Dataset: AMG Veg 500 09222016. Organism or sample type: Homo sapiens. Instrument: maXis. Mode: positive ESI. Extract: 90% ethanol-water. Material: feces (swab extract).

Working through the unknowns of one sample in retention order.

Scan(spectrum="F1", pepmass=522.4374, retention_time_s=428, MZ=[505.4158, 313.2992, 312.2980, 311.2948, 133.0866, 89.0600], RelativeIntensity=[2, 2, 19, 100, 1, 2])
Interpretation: Composition C28H60NO7+; not identified further. Much of the strong signal is not assigned to this ion.

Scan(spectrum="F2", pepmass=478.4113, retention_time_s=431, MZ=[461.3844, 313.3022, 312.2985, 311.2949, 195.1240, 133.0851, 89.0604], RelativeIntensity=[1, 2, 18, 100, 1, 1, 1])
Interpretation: Composition C26H56NO6+; not identified further. Much of the strong signal is not assigned to this ion.

Scan(spectrum="F3", pepmass=726.5356, retention_time_s=436, MZ=[726.5381, 723.4766, 711.5594, 447.2235, 313.3000, 312.2989, 311.2950, 133.0854, 95.0844, 89.0607], RelativeIntensity=[28, 2, 2, 2, 2, 16, 100, 6, 3, 7], annotation=["C37H76NO12+ precursor", "", "", "", "", "", "C20H39O2+", "C6H13O3+", "", "C4H9O2+"])
Interpretation: Ion C37H76NO12+, likely [M+NH4]+ of C37H72O12; structure open.
Chance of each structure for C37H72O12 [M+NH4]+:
- CCCCCCCCCCCCCCCCCC(=O)OCCOCCOCCOCCOCCOCCOCCOCCOCCC(=O)O (0.45)
- CCCCCCCCCCCCCCCCCC(=O)OCCOCCOCCOCCOCCOCCOCCOCCOCC(=O)OC (0.20)
- none of these (0.35)

Scan(spectrum="F4", pepmass=745.5083, retention_time_s=439, MZ=[745.5076, 743.5188, 742.5176, 741.5091, 373.3322, 312.2971, 311.2939, 193.0511, 149.0237, 87.0437], RelativeIntensity=[100, 2, 5, 2, 2, 8, 18, 2, 2, 2], annotation=["C38H74NaO12+ precursor", "", "", "", "C22H45O4+", "", "C20H39O2+", "", "C8H5O3+", "C4H7O2+"])
Interpretation: Likely CCCCCCCCCCCCCCCCCC(=O)OCCOCCOCCOCCOCCOCCOCCOCCOCCOC(C)=O or a close isomer (C38H74O12, [M+Na]+).
Chance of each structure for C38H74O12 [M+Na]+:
- CCCCCCCCCCCCCCCCCC(=O)OCCOCCOCCOCCOCCOCCOCCOCCOCCOC(C)=O (0.73)
- none of these (0.27)

Scan(spectrum="F5", pepmass=682.5126, retention_time_s=440, MZ=[682.5125, 538.5189, 443.3807, 312.2991, 311.2953, 199.1526, 135.1178, 109.1036, 95.0860, 89.0592], RelativeIntensity=[15, 2, 2, 21, 100, 2, 2, 2, 2, 5], annotation=["C35H72NO11+ precursor", "", "", "", "C20H39O2+", "", "", "", "", "C4H9O2+"])
Interpretation: Tentative composition C35H72NO11+.
Chance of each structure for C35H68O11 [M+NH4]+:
- CCCCCCCCCCCCCCCCCC(=O)OCCOCCOCCOCCOCCOCCOCCOCC(=O)OC (0.12)
- CCCCCCCCCCCCCCCCCC(=O)OCCOCCOCCOCCOCCOCCOCCOCCC(=O)O (0.06)
- CCCCCCCCCCCCCCCCCC(=O)OCCOCCOCCOCCOCCOCCOCCOCCOC=O (in silico) (0.05)
- none of these (0.77)

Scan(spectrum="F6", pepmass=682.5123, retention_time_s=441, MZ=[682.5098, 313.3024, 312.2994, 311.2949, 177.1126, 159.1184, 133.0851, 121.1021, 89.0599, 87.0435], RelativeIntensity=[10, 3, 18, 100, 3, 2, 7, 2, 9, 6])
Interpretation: Small ions: 89.0599 C4H9O2+, 87.0435 C4H7O2+.

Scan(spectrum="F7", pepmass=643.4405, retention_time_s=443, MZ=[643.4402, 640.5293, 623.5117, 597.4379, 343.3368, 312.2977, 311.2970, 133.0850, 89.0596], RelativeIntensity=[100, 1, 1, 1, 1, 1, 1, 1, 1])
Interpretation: Composition C33H64NaO10+; not identified further. This ion alone may not settle the call.

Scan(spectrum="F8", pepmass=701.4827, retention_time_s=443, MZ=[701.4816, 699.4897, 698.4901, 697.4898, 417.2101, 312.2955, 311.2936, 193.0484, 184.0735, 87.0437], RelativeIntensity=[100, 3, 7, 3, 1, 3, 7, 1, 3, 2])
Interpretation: Small ions: 87.0437 C4H7O2+.

Scan(spectrum="F9", pepmass=599.4141, retention_time_s=445, MZ=[599.4139, 579.4849, 553.4081, 312.2957, 311.2941, 177.1114, 133.0863, 89.0596], RelativeIntensity=[100, 1, 1, 1, 1, 1, 1, 1], annotation=["C33H59O9+ precursor", "", "C32H57O7+ (CH2O2 lost)", "", "C20H39O2+", "", "", ""])
Interpretation: Tentative composition C33H59O9+. This scan alone may not settle the call.
Chance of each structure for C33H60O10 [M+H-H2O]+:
- Nonoxynol-9, CCCCCCCCCc1ccc(OCCOCCOCCOCCOCCOCCOCCOCCOCCO)cc1 (0.30)
- none of these (0.70)

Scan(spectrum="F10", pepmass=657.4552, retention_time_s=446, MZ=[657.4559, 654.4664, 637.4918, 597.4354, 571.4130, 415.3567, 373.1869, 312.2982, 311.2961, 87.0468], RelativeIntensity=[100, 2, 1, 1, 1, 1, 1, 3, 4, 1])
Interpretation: Tentatively CCCCCCCCCCCCCCCCCC(=O)OCCOCCOCCOCCOCCOCCOCCOC(C)=O or a related isomer (C34H66O10, [M+Na]+).

Scan(spectrum="F11", pepmass=338.3425, retention_time_s=454, MZ=[338.3415, 321.3150, 303.3047, 198.1847, 167.1414, 128.1065, 114.0938, 97.1019, 95.0860, 83.0865], RelativeIntensity=[100, 27, 8, 10, 7, 11, 15, 11, 8, 24], annotation=["C22H44NO+ precursor", "C22H41O+ (NH3 lost)", "C22H39+ (H2O + NH3 lost)", "C12H24NO+ (C10H20 lost)", "", "C7H14NO+", "", "C7H13+", "C7H11+", "C6H11+"])
Interpretation: Ion C22H44NO+, likely [M+H]+ of C22H43NO; structure open. This scan alone may not settle the call.

Scan(spectrum="F12", pepmass=459.3029, retention_time_s=455, MZ=[459.3008, 404.2428, 403.2395, 348.1817, 347.1764, 311.2955, 291.1135, 236.0558, 235.0511, 159.0204], RelativeIntensity=[16, 19, 70, 17, 100, 10, 51, 8, 78, 10], annotation=["C28H44O3P+ precursor", "", "C24H36O3P+ (C4H8 lost)", "", "C20H28O3P+ (C8H16 lost)", "", "C16H20O3P+ (C12H24 lost)", "", "C12H12O3P+", "C6H8O3P+"])
Interpretation: Ion C28H44O3P+, likely [M+H]+ of C28H43O3P; structure open. Likely class: Benzene and substituted derivatives.
Chance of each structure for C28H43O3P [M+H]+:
- bis(2,4-ditert-butylphenyl) hydrogen phosphite, CC(C)(C)c1ccc(OP(O)Oc2ccc(C(C)(C)C)cc2C(C)(C)C)c(C(C)(C)C)c1 (0.49)
- bis(3,5-ditert-butylphenyl) hydrogen phosphite, CC(C)(C)c1cc(OP(O)Oc2cc(C(C)(C)C)cc(C(C)(C)C)c2)cc(C(C)(C)C)c1 (0.03)
- bis(3,4-ditert-butylphenyl) hydrogen phosphite, CC(C)(C)c1ccc(OP(O)Oc2ccc(C(C)(C)C)c(C(C)(C)C)c2)cc1C(C)(C)C (0.03)
- none of these (0.45)

Scan(spectrum="F13", pepmass=459.3027, retention_time_s=456, MZ=[459.3031, 404.2437, 403.2401, 348.1817, 347.1759, 311.2950, 292.1154, 291.1152, 235.0511, 147.1183], RelativeIntensity=[16, 18, 61, 18, 100, 9, 5, 45, 68, 7], annotation=["C28H44O3P+ precursor", "", "C24H36O3P+ (C4H8 lost)", "", "C20H28O3P+ (C8H16 lost)", "", "", "C16H20O3P+ (C12H24 lost)", "C12H12O3P+", ""])
Interpretation: Ion C28H44O3P+, likely [M+H]+ of C28H43O3P; structure open. Likely class: Benzene and substituted derivatives.
Chance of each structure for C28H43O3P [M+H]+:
- bis(2,4-ditert-butylphenyl) hydrogen phosphite, CC(C)(C)c1ccc(OP(O)Oc2ccc(C(C)(C)C)cc2C(C)(C)C)c(C(C)(C)C)c1 (0.49)
- bis(3,5-ditert-butylphenyl) hydrogen phosphite, CC(C)(C)c1cc(OP(O)Oc2cc(C(C)(C)C)cc(C(C)(C)C)c2)cc(C(C)(C)C)c1 (0.03)
- bis(3,4-ditert-butylphenyl) hydrogen phosphite, CC(C)(C)c1ccc(OP(O)Oc2ccc(C(C)(C)C)c(C(C)(C)C)c2)cc1C(C)(C)C (0.03)
- none of these (0.45)

Scan(spectrum="F14", pepmass=459.3027, retention_time_s=457, MZ=[459.3054, 404.2459, 403.2397, 348.1835, 347.1763, 311.2938, 292.1124, 291.1145, 235.0526, 159.0183], RelativeIntensity=[13, 15, 66, 18, 100, 26, 8, 28, 90, 7], annotation=["C28H44O3P+ precursor", "", "C24H36O3P+ (C4H8 lost)", "C20H29O3P+•", "C20H28O3P+ (C8H16 lost)", "", "", "C16H20O3P+ (C12H24 lost)", "C12H12O3P+", ""])
Interpretation: Ion C28H44O3P+, likely [M+H]+ of C28H43O3P; structure open. Likely class: Benzene and substituted derivatives.
Chance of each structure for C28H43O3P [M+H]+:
- bis(2,4-ditert-butylphenyl) hydrogen phosphite, CC(C)(C)c1ccc(OP(O)Oc2ccc(C(C)(C)C)cc2C(C)(C)C)c(C(C)(C)C)c1 (0.49)
- bis(3,5-ditert-butylphenyl) hydrogen phosphite, CC(C)(C)c1cc(OP(O)Oc2cc(C(C)(C)C)cc(C(C)(C)C)c2)cc(C(C)(C)C)c1 (0.03)
- bis(3,4-ditert-butylphenyl) hydrogen phosphite, CC(C)(C)c1ccc(OP(O)Oc2ccc(C(C)(C)C)c(C(C)(C)C)c2)cc1C(C)(C)C (0.03)
- none of these (0.45)

Scan(spectrum="F15", pepmass=682.5481, retention_time_s=458, MZ=[682.5479, 666.5245, 665.5216, 538.5116, 341.3285, 340.3296, 339.3268, 311.2968, 133.0861, 89.0606], RelativeIntensity=[12, 3, 6, 4, 4, 24, 100, 4, 6, 6], annotation=["C36H76NO10+ precursor", "", "C36H73O10+ (NH3 lost)", "", "", "", "C22H43O2+", "", "", ""])
Interpretation: Ion C36H76NO10+, likely [M+NH4]+ of C36H72O10; structure open.
Chance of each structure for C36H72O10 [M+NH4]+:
- CCCCCCCCCCCCCCCCCCCC(=O)OCCOCCOCCOCCOCCOCCOCCOCCO (in silico) (0.18)
- CCCCCCCCC=CCCCCCCCCOCCOCCOCCOCCOCCOCCOCCOCCOCCO (0.05)
- none of these (0.77)

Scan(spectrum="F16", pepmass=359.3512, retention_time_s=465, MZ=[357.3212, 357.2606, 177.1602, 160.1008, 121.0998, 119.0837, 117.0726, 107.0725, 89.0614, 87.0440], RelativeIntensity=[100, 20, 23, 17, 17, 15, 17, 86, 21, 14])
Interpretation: Composition C22H47O3+; not identified further. This scan alone may not settle the call. Much of the strong signal is not assigned to this ion.

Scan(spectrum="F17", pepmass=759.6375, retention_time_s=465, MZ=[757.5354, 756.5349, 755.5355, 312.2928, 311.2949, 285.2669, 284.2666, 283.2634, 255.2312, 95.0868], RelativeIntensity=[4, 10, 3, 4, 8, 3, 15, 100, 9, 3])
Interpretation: Tentative formulas, best first: C43H88N2O6P+ 0.15.

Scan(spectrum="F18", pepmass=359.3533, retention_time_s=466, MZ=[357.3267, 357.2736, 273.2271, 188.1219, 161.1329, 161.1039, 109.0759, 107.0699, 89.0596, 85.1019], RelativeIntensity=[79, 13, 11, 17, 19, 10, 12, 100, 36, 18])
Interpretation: Tentative composition C22H47O3+. This scan alone may not settle the call.

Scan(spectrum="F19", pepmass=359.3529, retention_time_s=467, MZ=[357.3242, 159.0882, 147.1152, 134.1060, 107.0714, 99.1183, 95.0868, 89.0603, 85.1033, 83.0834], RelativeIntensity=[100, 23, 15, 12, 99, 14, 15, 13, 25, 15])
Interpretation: Tentative composition C22H47O3+. This scan alone may not settle the call. Much of the strong signal is not assigned to this ion.

Scan(spectrum="F20", pepmass=419.3177, retention_time_s=476, MZ=[417.3195, 329.2826, 275.1827, 149.0239, 128.1481, 127.1470, 115.0545, 109.1002, 98.9851, 85.1039], RelativeIntensity=[17, 9, 9, 100, 9, 14, 10, 9, 13, 17], annotation=["", "C23H37O+ (C3H6O3 lost)", "", "C8H5O3+", "", "", "C9H7+", "", "", ""])
Interpretation: Ion C26H43O4+, likely [M+H]+ of C26H42O4; structure open. Likely class: Benzene and substituted derivatives. This scan alone may not settle the call.
Chance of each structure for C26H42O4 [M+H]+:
- Diisononyl phthalate, CC(C)CCCCCCOC(=O)c1ccccc1C(=O)OCCCCCCC(C)C (0.27)
- none of these (0.73)

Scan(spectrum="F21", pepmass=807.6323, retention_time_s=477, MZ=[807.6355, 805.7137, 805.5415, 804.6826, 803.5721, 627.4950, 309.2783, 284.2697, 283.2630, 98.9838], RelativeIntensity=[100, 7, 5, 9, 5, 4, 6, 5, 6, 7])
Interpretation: Unassigned.

Scan(spectrum="F22", pepmass=419.3160, retention_time_s=477, MZ=[417.2490, 271.2152, 167.0343, 150.0272, 149.0233, 137.0957, 135.0758, 133.0942, 127.1504, 98.9796], RelativeIntensity=[10, 12, 10, 17, 100, 10, 10, 11, 19, 11], annotation=["", "", "C8H7O4+", "", "C8H5O3+", "C9H13O+", "", "", "", ""])
Interpretation: Ion C26H43O4+, likely [M+H]+ of C26H42O4; structure open. Likely class: Benzene and substituted derivatives.
Chance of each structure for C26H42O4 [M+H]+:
- Diisononyl phthalate, CC(C)CCCCCCOC(=O)c1ccccc1C(=O)OCCCCCCC(C)C (0.30)
- bis(4,5-dimethylheptyl) benzene-1,2-dicarboxylate, CCC(C)C(C)CCCOC(=O)c1ccccc1C(=O)OCCCC(C)C(C)CC (0.03)
- none of these (0.67)

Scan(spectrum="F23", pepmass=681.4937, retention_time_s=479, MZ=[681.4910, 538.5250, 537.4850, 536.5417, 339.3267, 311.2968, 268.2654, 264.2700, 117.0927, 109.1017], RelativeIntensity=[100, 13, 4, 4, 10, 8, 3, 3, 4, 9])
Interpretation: Small ions: 109.1017 C8H13+.

Scan(spectrum="F24", pepmass=419.3176, retention_time_s=479, MZ=[417.3210, 403.3728, 311.2788, 238.9490, 167.0325, 163.1475, 150.0303, 149.0243, 127.1476, 85.1024], RelativeIntensity=[21, 7, 7, 8, 22, 12, 8, 100, 10, 26], annotation=["", "", "", "", "", "C12H19+", "", "C8H5O3+", "C9H19+", ""])
Interpretation: Ion C26H43O4+, likely [M+H]+ of C26H42O4; structure open. Likely class: Benzene and substituted derivatives. This scan alone may not settle the call.
Chance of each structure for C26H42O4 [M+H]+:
- Diisononyl phthalate, CC(C)CCCCCCOC(=O)c1ccccc1C(=O)OCCCCCCC(C)C (0.27)
- none of these (0.73)

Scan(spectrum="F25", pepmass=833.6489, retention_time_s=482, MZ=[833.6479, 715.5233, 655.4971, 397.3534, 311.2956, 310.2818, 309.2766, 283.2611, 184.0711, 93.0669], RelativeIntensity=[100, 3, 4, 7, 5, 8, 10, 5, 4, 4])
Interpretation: Not annotated.

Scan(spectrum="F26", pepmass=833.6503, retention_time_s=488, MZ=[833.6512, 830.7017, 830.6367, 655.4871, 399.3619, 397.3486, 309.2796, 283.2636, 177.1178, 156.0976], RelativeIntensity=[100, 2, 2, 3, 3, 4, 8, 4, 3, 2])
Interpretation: Not annotated.

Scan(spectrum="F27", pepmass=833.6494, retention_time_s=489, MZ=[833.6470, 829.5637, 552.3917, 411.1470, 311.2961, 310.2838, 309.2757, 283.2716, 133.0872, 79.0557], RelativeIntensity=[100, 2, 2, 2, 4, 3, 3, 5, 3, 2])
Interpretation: Tentative composition C47H91N2NaO6P+. The call may need more than this one scan.

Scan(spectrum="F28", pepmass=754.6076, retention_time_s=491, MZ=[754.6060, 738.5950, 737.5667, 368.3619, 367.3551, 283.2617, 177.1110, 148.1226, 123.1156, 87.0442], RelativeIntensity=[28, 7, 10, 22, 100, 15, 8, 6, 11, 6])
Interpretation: Composition C40H84NO11+; not identified further. This scan alone may not settle the call.

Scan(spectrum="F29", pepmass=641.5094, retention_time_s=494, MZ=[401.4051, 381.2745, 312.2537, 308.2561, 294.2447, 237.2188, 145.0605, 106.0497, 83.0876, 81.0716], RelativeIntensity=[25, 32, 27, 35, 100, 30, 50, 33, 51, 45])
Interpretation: Tentative composition C36H69N2O7+.

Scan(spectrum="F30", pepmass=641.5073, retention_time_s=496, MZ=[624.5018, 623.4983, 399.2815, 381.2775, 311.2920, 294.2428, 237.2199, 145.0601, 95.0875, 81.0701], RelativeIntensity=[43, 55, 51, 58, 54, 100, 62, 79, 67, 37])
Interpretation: Likely NAGlySer 15:0/16:0, CCCCCCCCCCCCCCC(=O)OC(CCCCCCCC)CCCCCCC(=O)NCC(=O)NC(CO)C(=O)O or a close isomer (C36H68N2O7, [M+H]+).

Scan(spectrum="F31", pepmass=641.5095, retention_time_s=497, MZ=[623.5032, 399.2892, 381.2769, 312.2946, 312.2659, 294.2443, 266.2434, 237.2203, 106.0505, 83.0863], RelativeIntensity=[21, 29, 24, 19, 23, 100, 22, 53, 42, 26], annotation=["C36H67N2O6+ (H2O lost)", "", "C21H37N2O4+", "", "", "C18H32NO2+", "", "C16H29O+", "C3H8NO3+", "C6H11+"])
Interpretation: Ion C36H69N2O7+, likely [M+H]+ of C36H68N2O7; structure open. Likely class: Carboxylic acids and derivatives.
Chance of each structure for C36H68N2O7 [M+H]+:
- NAGlySer 15:0/16:0, CCCCCCCCCCCCCCC(=O)OC(CCCCCCCC)CCCCCCC(=O)NCC(=O)NC(CO)C(=O)O (0.15)
- CC(C)CCCCCCCCCCCC(=O)OC(CCCCCCCCCCC(C)C)CC(=O)NCC(=O)NC(CO)C(=O)O (0.10)
- CCCCCCCCCCCCCC(=O)OC(CCCCCCCC)CCCCCCCC(=O)NCC(=O)NC(CO)C(=O)O (0.07)
- CCCCCCCCCCCC(CCCCCCCC(=O)NCC(=O)NC(CO)C(=O)O)OC(=O)CCCCCCCCCC (0.04)
- CCCCCCCCCCCCCCCCCCCC(=O)OC(CCCC)CCCCCC(=O)NCC(=O)NC(CO)C(=O)O (0.04)
- none of these (0.60)

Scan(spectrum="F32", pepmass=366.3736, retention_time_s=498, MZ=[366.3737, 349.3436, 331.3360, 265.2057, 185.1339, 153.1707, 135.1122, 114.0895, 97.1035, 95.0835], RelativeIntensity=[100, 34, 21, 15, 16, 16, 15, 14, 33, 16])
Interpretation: Tentative composition C24H48NO+.

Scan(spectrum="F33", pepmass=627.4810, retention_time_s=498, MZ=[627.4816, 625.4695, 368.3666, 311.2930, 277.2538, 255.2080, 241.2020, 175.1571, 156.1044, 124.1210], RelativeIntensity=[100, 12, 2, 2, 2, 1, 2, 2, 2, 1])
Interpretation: No annotation.

Scan(spectrum="F34", pepmass=641.5104, retention_time_s=498, MZ=[623.4982, 399.2851, 381.2766, 312.2550, 295.2435, 294.2434, 237.2204, 145.0604, 106.0515, 81.0709], RelativeIntensity=[44, 54, 31, 35, 35, 100, 42, 47, 57, 22], annotation=["C36H67N2O6+ (H2O lost)", "C21H39N2O5+", "C21H37N2O4+", "C18H34NO3+", "C22H31+", "C18H32NO2+", "C16H29O+", "C5H9N2O3+", "", "C6H9+"])
Interpretation: Ion C36H69N2O7+, likely [M+H]+ of C36H68N2O7; structure open. Likely class: Carboxylic acids and derivatives.
Chance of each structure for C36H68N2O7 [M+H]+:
- CC(C)CCCCCCCCCCCC(=O)OC(CCCCCCCCCCC(C)C)CC(=O)NCC(=O)NC(CO)C(=O)O (0.07)
- Topostin D (D640), CCCCCCCCCCCCCC(CC(=O)NCC(=O)NC(CO)C(=O)O)OC(=O)CCCCCCCCCCCC(C)C (0.06)
- NAGlySer 15:0/16:0, CCCCCCCCCCCCCCC(=O)OC(CCCCCCCC)CCCCCCC(=O)NCC(=O)NC(CO)C(=O)O (0.06)
- CCCCCCCCCCCCCC(=O)OC(CCCCCCCC)CCCCCCCC(=O)NCC(=O)NC(CO)C(=O)O (0.04)
- CCCCCCCCCCCCCCCCCC(=O)OC(CCCCCC)CCCCCC(=O)NCC(=O)NC(CO)C(=O)O (0.03)
- none of these (0.74)
